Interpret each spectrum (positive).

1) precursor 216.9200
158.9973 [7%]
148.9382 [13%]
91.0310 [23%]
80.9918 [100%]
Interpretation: Likely inorganic or metal-containing ion. This scan alone may not settle the call. (p = 0.78). Retention 1.7 min.

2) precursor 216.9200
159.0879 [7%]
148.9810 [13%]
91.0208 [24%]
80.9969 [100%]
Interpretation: Likely inorganic or metal-containing ion. This scan alone may not settle the call. (p = 0.78). Retention 1.7 min.

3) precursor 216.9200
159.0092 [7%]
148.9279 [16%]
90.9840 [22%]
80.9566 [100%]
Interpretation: Likely inorganic or metal-containing ion. This scan alone may not settle the call. (p = 0.78). Retention 1.8 min.

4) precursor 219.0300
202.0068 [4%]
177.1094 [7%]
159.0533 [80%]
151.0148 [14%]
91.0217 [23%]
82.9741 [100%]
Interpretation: Likely inorganic or metal-containing ion. This scan alone may not settle the call. (p = 0.78). Retention 1.8 min.

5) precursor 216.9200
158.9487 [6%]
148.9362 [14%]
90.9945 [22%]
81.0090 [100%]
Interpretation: Likely inorganic or metal-containing ion. This scan alone may not settle the call. (p = 0.78). Retention 1.8 min.

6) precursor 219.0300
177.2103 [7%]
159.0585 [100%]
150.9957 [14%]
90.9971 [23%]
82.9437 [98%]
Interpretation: Likely inorganic or metal-containing ion. This scan alone may not settle the call. (p = 0.78). Retention 1.8 min.

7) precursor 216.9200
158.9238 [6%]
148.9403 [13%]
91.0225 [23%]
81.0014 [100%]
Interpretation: Likely inorganic or metal-containing ion. This scan alone may not settle the call. (p = 0.78). Retention 1.8 min.

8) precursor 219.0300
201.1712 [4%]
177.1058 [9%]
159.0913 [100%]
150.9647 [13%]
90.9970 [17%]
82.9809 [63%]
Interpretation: Likely inorganic or metal-containing ion. This scan alone may not settle the call. (p = 0.78). Retention 1.8 min.

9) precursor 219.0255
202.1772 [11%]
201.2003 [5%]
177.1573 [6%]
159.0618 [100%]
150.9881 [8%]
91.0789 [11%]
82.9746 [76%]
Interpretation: Likely inorganic or metal-containing ion. This scan alone may not settle the call. (p = 0.78). Retention 1.8 min.

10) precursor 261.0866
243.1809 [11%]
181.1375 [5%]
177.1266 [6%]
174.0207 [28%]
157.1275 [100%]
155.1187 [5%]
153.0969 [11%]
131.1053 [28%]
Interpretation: Composition C8H18N2NaO4S+; not identified further. This scan alone may not settle the call. Some main peaks are unassigned, so the spectrum may be mixed. Retention 1.8 min.

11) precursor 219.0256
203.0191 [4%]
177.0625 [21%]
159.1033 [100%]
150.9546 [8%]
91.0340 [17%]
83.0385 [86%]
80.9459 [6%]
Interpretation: Likely inorganic or metal-containing ion. This scan alone may not settle the call. (p = 0.78). Retention 1.8 min.

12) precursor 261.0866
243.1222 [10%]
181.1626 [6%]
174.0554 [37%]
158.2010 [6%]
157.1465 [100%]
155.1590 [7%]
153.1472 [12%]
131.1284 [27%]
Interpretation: Composition C8H18N2NaO4S+; not identified further. This scan alone may not settle the call. Some main peaks are unassigned, so the spectrum may be mixed. Retention 1.8 min.

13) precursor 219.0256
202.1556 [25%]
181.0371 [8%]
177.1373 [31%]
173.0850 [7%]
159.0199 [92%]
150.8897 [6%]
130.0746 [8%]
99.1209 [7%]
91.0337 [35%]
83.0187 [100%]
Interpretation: Likely inorganic or metal-containing ion. This scan alone may not settle the call. (p = 0.77). Retention 1.8 min.

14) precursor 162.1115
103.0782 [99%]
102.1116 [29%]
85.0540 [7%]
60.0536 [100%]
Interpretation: Tentative composition C7H16NO3+. This scan alone may not settle the call. Some main peaks are unassigned, so the spectrum may be mixed. Retention 1.9 min.

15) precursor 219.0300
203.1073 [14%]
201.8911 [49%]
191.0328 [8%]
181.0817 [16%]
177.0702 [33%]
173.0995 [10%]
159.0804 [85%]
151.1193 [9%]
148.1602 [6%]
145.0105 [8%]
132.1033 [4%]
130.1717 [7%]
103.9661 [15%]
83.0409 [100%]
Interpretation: Likely inorganic or metal-containing ion. This scan alone may not settle the call. (p = 0.78). Retention 1.9 min.

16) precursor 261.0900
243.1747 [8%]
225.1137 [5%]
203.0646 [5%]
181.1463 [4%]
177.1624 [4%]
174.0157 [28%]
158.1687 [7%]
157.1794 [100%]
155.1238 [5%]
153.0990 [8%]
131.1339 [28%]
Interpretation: Tentative composition C8H18N2NaO4S+. This scan alone may not settle the call. Some main peaks are unassigned, so the spectrum may be mixed. Retention 1.9 min.

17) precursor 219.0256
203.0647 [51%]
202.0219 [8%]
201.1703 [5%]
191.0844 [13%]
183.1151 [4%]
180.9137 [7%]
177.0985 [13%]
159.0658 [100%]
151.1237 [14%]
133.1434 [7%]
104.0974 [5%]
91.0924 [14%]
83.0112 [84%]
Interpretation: Likely inorganic or metal-containing ion. This scan alone may not settle the call. (p = 0.78). Retention 1.9 min.

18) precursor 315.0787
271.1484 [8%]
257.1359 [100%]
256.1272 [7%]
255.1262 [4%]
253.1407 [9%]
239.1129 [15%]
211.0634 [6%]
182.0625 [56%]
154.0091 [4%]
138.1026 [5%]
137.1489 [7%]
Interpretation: Tentative composition C10H16N2NaO8+. This scan alone may not settle the call. Some main peaks are unassigned, so the spectrum may be mixed. Retention 1.9 min.

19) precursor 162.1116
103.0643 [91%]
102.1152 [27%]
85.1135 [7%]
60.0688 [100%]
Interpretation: Tentative composition C7H16NO3+. This scan alone may not settle the call. Some main peaks are unassigned, so the spectrum may be mixed. Retention 1.9 min.

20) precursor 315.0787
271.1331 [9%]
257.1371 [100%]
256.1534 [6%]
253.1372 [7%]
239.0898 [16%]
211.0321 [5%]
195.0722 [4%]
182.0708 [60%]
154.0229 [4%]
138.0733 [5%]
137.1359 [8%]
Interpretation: Tentative composition C10H16N2NaO8+. This scan alone may not settle the call. Some main peaks are unassigned, so the spectrum may be mixed. Retention 1.9 min.

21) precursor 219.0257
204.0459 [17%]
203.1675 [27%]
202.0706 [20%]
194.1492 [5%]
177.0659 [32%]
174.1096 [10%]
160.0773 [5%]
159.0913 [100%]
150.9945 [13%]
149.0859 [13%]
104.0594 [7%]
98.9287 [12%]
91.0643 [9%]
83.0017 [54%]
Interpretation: Likely inorganic or metal-containing ion. This scan alone may not settle the call. (p = 0.78). Retention 1.9 min.

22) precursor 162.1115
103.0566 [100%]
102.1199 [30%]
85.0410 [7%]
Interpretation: Tentative composition C7H16NO3+. Some main peaks are unassigned, so the spectrum may be mixed. Retention 1.9 min.

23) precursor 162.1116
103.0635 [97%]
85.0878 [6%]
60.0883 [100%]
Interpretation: Tentative composition C7H16NO3+. Some main peaks are unassigned, so the spectrum may be mixed. Retention 1.9 min.

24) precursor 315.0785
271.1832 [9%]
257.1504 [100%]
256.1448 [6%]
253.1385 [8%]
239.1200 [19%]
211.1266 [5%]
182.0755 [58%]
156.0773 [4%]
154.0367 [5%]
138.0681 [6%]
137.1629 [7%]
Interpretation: Tentative composition C10H16N2NaO8+. This scan alone may not settle the call. Some main peaks are unassigned, so the spectrum may be mixed. Retention 1.9 min.

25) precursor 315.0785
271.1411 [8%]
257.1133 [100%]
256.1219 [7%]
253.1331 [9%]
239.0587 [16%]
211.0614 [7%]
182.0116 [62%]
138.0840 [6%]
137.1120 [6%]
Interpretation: Tentative composition C10H16N2NaO8+. This scan alone may not settle the call. Some main peaks are unassigned, so the spectrum may be mixed. Retention 1.9 min.

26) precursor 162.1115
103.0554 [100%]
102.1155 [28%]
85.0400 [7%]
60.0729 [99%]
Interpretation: Tentative composition C7H16NO3+. This scan alone may not settle the call. Some main peaks are unassigned, so the spectrum may be mixed. Retention 1.9 min.

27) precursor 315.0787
271.1143 [7%]
257.0794 [100%] C10H13N2O6+ (loss of H3NaO2)
256.1359 [8%]
253.1302 [9%]
239.0923 [17%]
211.0735 [6%]
182.0302 [60%] C4H8NO7+
138.0481 [7%]
137.1105 [6%]
Interpretation: C10H16N2O8, seen as [M+Na]+; assigned to EDTA, O=C(O)CN(CCN(CC(=O)O)CC(=O)O)CC(=O)O. Class: Carboxylic acids and derivatives. This scan alone may not settle the call. (p = 0.90). Retention 1.9 min.
Ranked candidates for C10H16N2O8 [M+Na]+: EDTA, O=C(O)CN(CCN(CC(=O)O)CC(=O)O)CC(=O)O, p=0.90 | something else, p=0.10

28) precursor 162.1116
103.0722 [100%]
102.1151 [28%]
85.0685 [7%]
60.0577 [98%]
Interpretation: Tentative composition C7H16NO3+. This scan alone may not settle the call. Some main peaks are unassigned, so the spectrum may be mixed. Retention 1.9 min.

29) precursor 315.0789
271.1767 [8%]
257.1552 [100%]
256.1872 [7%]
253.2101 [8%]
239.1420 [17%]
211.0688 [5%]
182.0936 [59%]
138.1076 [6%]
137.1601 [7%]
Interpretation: Composition C10H16N2NaO8+; not identified further. This scan alone may not settle the call. Some main peaks are unassigned, so the spectrum may be mixed. Retention 2.0 min.

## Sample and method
MS platform: LTQ Orbitrap Velos (Thermo Scientific)
Study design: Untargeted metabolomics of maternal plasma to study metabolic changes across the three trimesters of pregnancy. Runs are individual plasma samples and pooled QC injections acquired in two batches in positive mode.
This injection: run type: pooled QC
Study: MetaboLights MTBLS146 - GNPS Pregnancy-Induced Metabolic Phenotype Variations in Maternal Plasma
